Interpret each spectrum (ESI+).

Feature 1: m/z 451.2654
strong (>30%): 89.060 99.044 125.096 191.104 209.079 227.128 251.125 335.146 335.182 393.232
Fragments with one fitting formula: 125.096 C8H13O+, 99.044 C5H7O2+, 89.060 C4H9O2+. Commonly read as 89.060 (polyethylene glycol unit), though other structures fit. Ranked ion formulas (unconfirmed): C23H40NaO7+, score 0.29. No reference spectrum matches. tR 165 s.

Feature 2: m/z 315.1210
strong (>30%): 149.060 [C9H9O2+ (C9H10O3 lost)]
medium (5-30%): 105.034 [C7H5O+ benzoyl] 150.063
weak (<5%): 81.070 85.029 93.070 95.086 123.080 263.165 281.174
[M+H]+ of C18H18O5, probably Diethylene glycol dibenzoate, O=C(OCCOCCOC(=O)c1ccccc1)c1ccccc1. tR 173 s.
Ranked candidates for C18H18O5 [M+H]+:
Diethylene glycol dibenzoate, O=C(OCCOCCOC(=O)c1ccccc1)c1ccccc1 0.80
none of these 0.20

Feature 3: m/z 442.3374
strong (>30%): 59.050 [C3H7O+] 117.091 [C6H13O2+]
medium (5-30%): 57.034 [C3H5O+] 175.133 [C9H19O3+]
weak (<5%): 60.053 99.080 115.075 118.094 233.175 [C12H25O4+] 425.311
[M+NH4]+ of C21H44O8, probably PPG (7), CC(O)COC(C)COC(C)COC(C)COC(C)COC(C)COC(C)CO. tR 174 s.
Ranked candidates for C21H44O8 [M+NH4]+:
PPG (7), CC(O)COC(C)COC(C)COC(C)COC(C)COC(C)COC(C)CO 0.86
CC(O)COCC(C)OCC(C)OCC(C)OCC(C)OCC(C)OCC(C)O 0.03
none of these 0.11

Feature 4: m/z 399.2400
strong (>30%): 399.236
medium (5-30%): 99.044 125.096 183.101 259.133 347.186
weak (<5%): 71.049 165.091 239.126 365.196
Fragments with one fitting formula: 125.096 C8H13O+, 99.044 C5H7O2+, 71.049 C4H7O+. Ranked ion formulas (unconfirmed): C22H31N4O3+, score 0.09. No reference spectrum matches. tR 170 s.

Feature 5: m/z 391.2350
strong (>30%): 83.086 [C6H11+] 97.101 [C7H13+] 111.080 [C7H11O+] 125.096 [C8H13O+] 149.023 [C8H5O3+] 175.097 [C8H15O4+] 189.112 [C9H17O4+] 227.128 [C12H19O4+ (C7H16O4 lost)] 245.138 [C12H21O5+ (C7H14O3 lost)] 373.223 [C19H33O7+ (H2O lost)]
Tentative composition C19H35O8+. tR 170 s.

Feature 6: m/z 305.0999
strong (>30%): 305.099 [precursor]
medium (5-30%): 81.070 [C6H9+] 265.142
weak (<5%): 85.065 [C5H9O+] 93.070 [C7H9+] 95.086 [C7H11+] 99.044 [C5H7O2+] 107.085 [C8H11+ (C6H7NaO6 lost)] 109.065 [C7H9O+ (C7H9NaO5 lost)] 123.081 [C8H11O+ (C6H7NaO5 lost)]
Ion C14H18NaO6+, likely [M+Na]+ of C14H18O6; structure open. tR 166 s.
Ranked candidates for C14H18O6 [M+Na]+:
diethyl 2,5-dioxobicyclo[2.2.2]octane-1,4-dicarboxylate, CCOC(=O)C12CCC(C(=O)OCC)(CC1=O)C(=O)C2 0.12
none of these 0.88

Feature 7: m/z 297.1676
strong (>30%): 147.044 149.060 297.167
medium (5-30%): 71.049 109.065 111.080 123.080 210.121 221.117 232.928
Fragments with one fitting formula: 111.080 C7H11O+, 71.049 C4H7O+. No confident formula. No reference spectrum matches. tR 165 s.

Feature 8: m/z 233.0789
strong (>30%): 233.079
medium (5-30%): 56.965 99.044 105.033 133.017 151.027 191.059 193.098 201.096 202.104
Composition C11H14NaO4+; not identified further. Another ion of the same compound would help confirm this. tR 173 s.

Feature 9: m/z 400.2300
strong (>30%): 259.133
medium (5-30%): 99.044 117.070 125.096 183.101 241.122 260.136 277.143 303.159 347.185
Fragments with one fitting formula: 117.070 C9H9+, 99.044 C5H7O2+. No confident formula. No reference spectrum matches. tR 168 s.

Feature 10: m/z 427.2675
strong (>30%): 427.267 [precursor]
weak (<5%): 59.050 [C3H7O+] 83.049 [C5H7O+] 95.085 [C7H11+] 99.044 [C5H7O2+] 107.085 [C8H11+] 125.096 [C8H13O+] 127.075 [C7H11O2+] 165.091 [C10H13O2+] 183.101 [C10H15O3+]
Tentative composition C21H40NaO7+. Another ion of the same compound would help confirm this. tR 168 s.

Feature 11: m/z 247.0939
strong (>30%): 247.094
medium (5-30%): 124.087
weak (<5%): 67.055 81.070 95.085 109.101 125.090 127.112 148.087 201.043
Tentative composition C12H16NaO4+. tR 165 s.

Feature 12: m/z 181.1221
strong (>30%): 56.965 79.054 [C6H7+ (C5H10O2 lost)] 93.070 [C7H9+ (C4H8O2 lost)] 95.086 [C7H11+ (C4H6O2 lost)] 105.034 121.101 [C9H13+ (C2H4O2 lost)] 123.044 [C7H7O2+ (C4H10 lost)] 135.117 [C10H15+ (CH2O2 lost)] 163.112 [C11H15O+ (H2O lost)] 181.122 [precursor]
Composition C11H17O2+; not identified further. tR 163 s.

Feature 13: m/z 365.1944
strong (>30%): 259.133 [C16H19O3+ (C4H10O3 lost)] 365.193 [precursor]
medium (5-30%): 105.033 [C7H5O+] 117.070 [C9H9+] 121.028 [C7H5O2+] 149.060 [C9H9O2+] 241.122 260.136 277.143 [C16H21O4+ (C4H8O2 lost)] 303.158 [C18H23O4+ (C2H6O2 lost)]
Tentative composition C20H29O6+. This scan alone may not settle the call. tR 167 s.

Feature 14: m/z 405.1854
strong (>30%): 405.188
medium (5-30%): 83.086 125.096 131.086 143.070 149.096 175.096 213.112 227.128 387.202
Fragments with one fitting formula: 149.096 C10H13O+, 143.070 C7H11O3+, 131.086 C10H11+, 125.096 C8H13O+, 83.086 C6H11+. No confident formula. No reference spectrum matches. tR 167 s.

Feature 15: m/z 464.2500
strong (>30%): 139.075 [C8H11O2+] 167.070 [C9H11O3+] 227.128 [C12H19O4+] 245.138 [C12H21O5+] 411.201 [C21H31O8+ (2 H2O + NH3 lost)]
medium (5-30%): 97.101 [C7H13+] 125.096 [C8H13O+] 189.112 [C9H17O4+] 241.107 [C12H17O5+] 429.210
Tentative composition C21H38NO10+. tR 165 s.

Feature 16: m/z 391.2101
strong (>30%): 149.023 [C8H5O3+] 391.210 [precursor]
medium (5-30%): 57.070 [C4H9+] 71.086 [C5H11+] 83.086 [C6H11+] 109.065 [C7H9O+] 125.096 [C8H13O+] 150.027 167.034 [C8H7O4+] 175.097 [C8H15O4+]
Tentative composition C20H32NaO6+. tR 166 s.

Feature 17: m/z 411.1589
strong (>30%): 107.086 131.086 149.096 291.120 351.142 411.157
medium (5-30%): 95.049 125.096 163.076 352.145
Fragments with one fitting formula: 149.096 C10H13O+, 131.086 C10H11+, 125.096 C8H13O+, 107.086 C8H11+, 95.049 C6H7O+. No confident formula. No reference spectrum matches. tR 172 s.

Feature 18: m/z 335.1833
strong (>30%): 335.183 [precursor]
weak (<5%): 93.070 [C7H9+] 95.086 [C7H11+] 105.034 [C7H5O+] 107.086 [C8H11+] 123.080 [C8H11O+] 125.096 [C8H13O+] 211.077 247.085 271.085
Ion C17H28NaO5+, likely [M+Na]+ of C17H28O5; structure open. tR 166 s.

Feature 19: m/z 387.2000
strong (>30%): 69.070 [C5H9+] 83.086 [C6H11+] 97.101 [C7H13+] 111.080 [C7H11O+] 125.096 [C8H13O+] 143.070 [C7H11O3+] 189.112 [C9H17O4+ (C10H14O4 lost)] 227.128 [C12H19O4+ (C7H12O4 lost)] 387.202 [precursor]
medium (5-30%): 175.097 [C8H15O4+]
Ion C19H31O8+, likely [M+H]+ of C19H30O8; structure open. tR 168 s.

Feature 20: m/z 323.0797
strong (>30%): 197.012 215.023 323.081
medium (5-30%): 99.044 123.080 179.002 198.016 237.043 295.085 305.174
Reads as metal adduct ion. This scan alone may not settle the call. tR 174 s.

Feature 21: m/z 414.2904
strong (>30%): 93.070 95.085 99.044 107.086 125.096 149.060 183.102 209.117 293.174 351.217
Fragments with one fitting formula: 125.096 C8H13O+, 107.086 C8H11+, 99.044 C5H7O2+, 95.085 C7H11+, 93.070 C7H9+. No confident formula. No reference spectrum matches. tR 172 s.

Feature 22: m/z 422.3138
strong (>30%): 109.101 [C8H13+] 123.042 173.117 [C9H17O3+] 229.144 [C12H21O4+ (C9H23NO3 lost)] 269.175
medium (5-30%): 67.055 [C5H7+] 81.070 [C6H9+] 149.133 [C11H17+] 227.128 [C12H19O4+ (C9H25NO3 lost)] 351.253 [C21H35O4+ (H9NO3 lost)]
Likely the lipid MG 18:1;O3 (C21H40O7, [M+NH4]+). tR 171 s.

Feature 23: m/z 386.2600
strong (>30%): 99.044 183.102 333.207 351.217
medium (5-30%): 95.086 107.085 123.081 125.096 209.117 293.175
Fragments with one fitting formula: 125.096 C8H13O+, 123.081 C8H11O+, 107.085 C8H11+, 99.044 C5H7O2+, 95.086 C7H11+. No confident formula. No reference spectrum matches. tR 174 s.

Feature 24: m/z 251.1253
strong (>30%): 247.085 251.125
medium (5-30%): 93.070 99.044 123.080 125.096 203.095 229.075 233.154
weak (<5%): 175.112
Ion C12H20NaO4+, likely [M+Na]+ of C12H20O4; structure open. tR 168 s.

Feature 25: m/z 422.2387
strong (>30%): 83.086 [C6H11+] 125.096 [C8H13O+] 143.070 [C7H11O3+] 189.112 [C9H17O4+] 213.112 [C11H17O4+] 217.107 [C10H17O5+] 227.128 [C12H19O4+ (C7H17NO5 lost)] 231.122 [C11H19O5+ (C8H17NO4 lost)] 245.138 [C12H21O5+ (C7H15NO4 lost)] 387.201 [C19H31O8+ (H2O + NH3 lost)]
Tentative composition C19H36NO9+. tR 167 s.

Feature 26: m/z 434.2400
strong (>30%): 81.070 [C6H9+] 93.070 [C7H9+] 99.044 [C5H7O2+] 107.086 [C8H11+] 109.065 [C7H9O+] 109.101 [C8H13+] 123.080 [C8H11O+] 125.096 [C8H13O+] 149.096 [C10H13O+] 227.128 [C12H19O4+]
Tentative composition C20H36NO9+. tR 171 s.

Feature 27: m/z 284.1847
strong (>30%): 99.044 [C5H7O2+ (C10H19NO2 lost)] 105.034 [C7H5O+ (C8H21NO3 lost)] 163.075
medium (5-30%): 81.070 [C6H9+] 95.086 [C7H11+ (C8H15NO4 lost)] 107.086 [C8H11+ (C7H15NO4 lost)] 111.080 [C7H11O+ (C8H15NO3 lost)] 121.101 [C9H13+ (C6H13NO4 lost)] 149.060 [C9H9O2+ (C6H17NO2 lost)] 249.149 [C15H21O3+ (H2O + NH3 lost)]
Ion C15H26NO4+, likely [M+NH4]+ of C15H22O4; structure open. tR 173 s.

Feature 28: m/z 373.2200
strong (>30%): 55.055 [C4H7+] 83.086 [C6H11+] 97.101 [C7H13+] 111.080 [C7H11O+] 125.096 [C8H13O+] 175.097 [C8H15O4+ (C11H18O3 lost)] 373.225 [precursor]
medium (5-30%): 149.060 [C9H9O2+] 189.112 [C9H17O4+ (C10H16O3 lost)] 245.138 [C12H21O5+ (C7H12O2 lost)]
Ion C19H33O7+, likely [M+H]+ of C19H32O7; structure open. tR 170 s.

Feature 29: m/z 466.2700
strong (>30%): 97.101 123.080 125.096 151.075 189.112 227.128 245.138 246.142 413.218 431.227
Fragments with one fitting formula: 125.096 C8H13O+, 123.080 C8H11O+, 97.101 C7H13+. No confident formula. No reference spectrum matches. tR 163 s.

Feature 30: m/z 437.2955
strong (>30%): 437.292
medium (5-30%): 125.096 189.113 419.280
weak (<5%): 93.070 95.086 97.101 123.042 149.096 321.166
Fragments with one fitting formula: 149.096 C10H13O+, 125.096 C8H13O+, 97.101 C7H13+, 95.086 C7H11+, 93.070 C7H9+. No confident formula. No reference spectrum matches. tR 171 s.

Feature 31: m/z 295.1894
strong (>30%): 209.117 [C12H17O3+ (C5H10O lost)]
medium (5-30%): 95.086 [C7H11+] 121.101 [C9H13+ (C8H14O4 lost)] 125.060 [C7H9O2+ (C10H18O2 lost)] 127.112 [C8H15O+ (C9H12O3 lost)] 155.107 [C9H15O2+ (C8H12O2 lost)] 163.112 [C11H15O+ (C6H12O3 lost)] 191.107 [C12H15O2+ (C5H12O2 lost)] 210.121 295.189 [precursor]
Ion C17H27O4+, likely [M+H]+ of C17H26O4; structure open. tR 165 s.

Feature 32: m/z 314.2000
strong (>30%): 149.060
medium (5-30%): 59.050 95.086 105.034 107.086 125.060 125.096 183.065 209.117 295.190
Fragments with one fitting formula: 125.096 C8H13O+, 107.086 C8H11+, 95.086 C7H11+, 59.050 C3H7O+. No confident formula. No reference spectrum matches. tR 169 s.

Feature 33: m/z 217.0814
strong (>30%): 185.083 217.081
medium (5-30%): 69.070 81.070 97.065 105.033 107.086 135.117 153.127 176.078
No confident formula. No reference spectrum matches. tR 169 s.

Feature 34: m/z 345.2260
strong (>30%): 107.086 [C8H11+] 149.096 [C10H13O+ (C8H20O5 lost)] 163.112 [C11H15O+ (C7H18O5 lost)] 249.185 [C16H25O2+ (C2H8O4 lost)]
medium (5-30%): 93.070 [C7H9+] 95.086 [C7H11+] 125.096 [C8H13O+] 131.086 [C10H11+] 209.117 291.195 [C18H27O3+ (3 H2O lost)]
Ion C18H33O6+, likely [M+H]+ of C18H32O6; structure open. tR 173 s.

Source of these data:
Sample origin: Homo sapiens
Mass spectrometer: Q Exactive
Study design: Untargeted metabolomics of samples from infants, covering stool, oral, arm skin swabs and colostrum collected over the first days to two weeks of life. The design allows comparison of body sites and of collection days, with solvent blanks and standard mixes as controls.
Extract: ethanol-water (9:1)
Time: day 4
Method: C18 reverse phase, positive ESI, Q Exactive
Material: oral cavity swab
Repository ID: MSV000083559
